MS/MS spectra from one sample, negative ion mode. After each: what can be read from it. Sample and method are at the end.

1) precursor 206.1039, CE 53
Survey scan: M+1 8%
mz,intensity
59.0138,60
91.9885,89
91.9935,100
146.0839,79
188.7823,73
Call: Tentative composition C8H16NO5-. This scan alone may not settle the call. Some main peaks are unassigned, so the spectrum may be mixed. Eluted at 641 s.

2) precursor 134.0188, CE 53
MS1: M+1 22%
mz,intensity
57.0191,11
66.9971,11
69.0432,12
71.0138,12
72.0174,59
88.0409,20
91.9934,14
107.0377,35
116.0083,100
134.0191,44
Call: Tentative composition C5HN4O-. What was isolated is the M+1 isotope of that ion. Eluted at 667 s.

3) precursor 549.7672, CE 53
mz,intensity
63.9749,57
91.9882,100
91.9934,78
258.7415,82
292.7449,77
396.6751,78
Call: Reads as inorganic or metal-containing ion. Eluted at 647 s.

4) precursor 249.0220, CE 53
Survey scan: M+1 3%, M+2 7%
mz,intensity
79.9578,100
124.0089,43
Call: Reads as calcium adduct ion (CaC12H7N3O-). Eluted at 657 s.

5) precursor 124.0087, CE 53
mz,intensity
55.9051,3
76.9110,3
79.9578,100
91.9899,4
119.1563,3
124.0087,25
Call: Reads as inorganic or metal-containing ion. Eluted at 650 s.

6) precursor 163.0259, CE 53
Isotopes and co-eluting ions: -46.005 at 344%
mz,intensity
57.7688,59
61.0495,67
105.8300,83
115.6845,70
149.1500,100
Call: Tentative composition C6H3N4O2-. This scan alone may not settle the call. Some main peaks are unassigned, so the spectrum may be mixed. Eluted at 644 s.

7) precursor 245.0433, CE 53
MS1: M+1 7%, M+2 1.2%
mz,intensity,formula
78.9595,100,O3P-
96.9707,4,
152.9972,8,
171.0076,5,
245.0435,7,precursor
Call: Tentatively glycero-3-phospho-(1'-glycerol), O=P(O)(OCC(O)CO)OCC(O)CO (C6H15O8P, [M-H]-). Eluted at 675 s.
Candidates for C6H15O8P [M-H]-, with the chance of each: glycero-3-phospho-(1'-glycerol), O=P(O)(OCC(O)CO)OCC(O)CO (0.57); bis(1,3-dihydroxypropan-2-yl) hydrogen phosphate, O=P(O)(OC(CO)CO)OC(CO)CO (0.08); something else (0.35)

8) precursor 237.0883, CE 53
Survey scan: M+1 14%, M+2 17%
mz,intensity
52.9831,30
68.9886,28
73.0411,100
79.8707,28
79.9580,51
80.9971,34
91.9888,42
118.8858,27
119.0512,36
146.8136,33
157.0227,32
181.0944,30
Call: Tentatively Gly-Tyr, NCC(=O)NC(Cc1ccc(O)cc1)C(=O)O or a related isomer (C11H14N2O4, [M-H]-). Some main peaks are unassigned, so the spectrum may be mixed. Eluted at 673 s.

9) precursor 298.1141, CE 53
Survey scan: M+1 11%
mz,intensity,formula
72.0096,54,C2H2NO2-
74.0250,100,C2H4NO2-
114.9375,13,
118.0525,80,
Call: Ion formula C10H20NO9-; adduct and structure open. This scan alone may not settle the call. Eluted at 670 s.
Candidates for C9H19NO7 [M+HCOO]-, with the chance of each: CC(O)C(N)C(=O)OCC(O)C(O)C(O)CO (in silico) (0.14); something else (0.86)

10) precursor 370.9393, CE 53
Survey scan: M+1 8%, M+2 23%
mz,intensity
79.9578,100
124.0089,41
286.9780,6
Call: Reads as inorganic or metal-containing ion. Eluted at 657 s.

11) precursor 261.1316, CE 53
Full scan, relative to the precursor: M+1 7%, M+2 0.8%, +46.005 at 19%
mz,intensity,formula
88.0412,100,C3H6NO2-
130.0634,6,
Call: Tentative composition C8H17N6O4-. This scan alone may not settle the call. Eluted at 675 s.
Candidates for C4H9N3O2 [2M-H]-, with the chance of each: Creatine, CN(CC(=O)O)C(=N)N (0.30); something else (0.70)

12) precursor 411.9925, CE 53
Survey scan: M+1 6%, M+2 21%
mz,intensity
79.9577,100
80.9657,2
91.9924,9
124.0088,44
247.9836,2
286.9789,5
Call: Ranked ion formulas (unconfirmed): C14H12N3O6P2S- (86% of fragment height). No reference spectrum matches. Eluted at 660 s.

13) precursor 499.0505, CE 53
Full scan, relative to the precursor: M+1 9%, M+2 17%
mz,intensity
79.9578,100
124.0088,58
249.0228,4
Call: Ranked ion formulas (unconfirmed): C17H24O11PS2- (100% of fragment height). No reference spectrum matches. Eluted at 660 s.

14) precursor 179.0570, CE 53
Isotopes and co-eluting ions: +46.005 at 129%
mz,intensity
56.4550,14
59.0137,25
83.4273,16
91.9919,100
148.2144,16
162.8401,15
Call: Tentative composition C7H7N4O2-. This scan alone may not settle the call. Some main peaks are unassigned, so the spectrum may be mixed. Eluted at 641 s.

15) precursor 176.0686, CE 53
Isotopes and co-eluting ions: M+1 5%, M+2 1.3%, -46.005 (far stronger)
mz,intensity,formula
88.0411,100,C3H6NO2-
130.0638,5,
Call: Tentative composition C5H10N3O4-. Eluted at 676 s.

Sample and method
Organism or sample type: Mus musculus
Instrument: Thermo Q Exactive Orbitrap
Study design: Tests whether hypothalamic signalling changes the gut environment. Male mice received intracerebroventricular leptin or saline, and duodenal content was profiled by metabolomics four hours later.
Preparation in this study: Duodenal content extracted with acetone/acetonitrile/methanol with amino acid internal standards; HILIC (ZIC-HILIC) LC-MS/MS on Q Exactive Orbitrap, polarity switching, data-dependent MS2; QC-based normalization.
Treatment: vehicle (saline)
Time: 4 h after injection
Material: duodenum intestinal content
Sample: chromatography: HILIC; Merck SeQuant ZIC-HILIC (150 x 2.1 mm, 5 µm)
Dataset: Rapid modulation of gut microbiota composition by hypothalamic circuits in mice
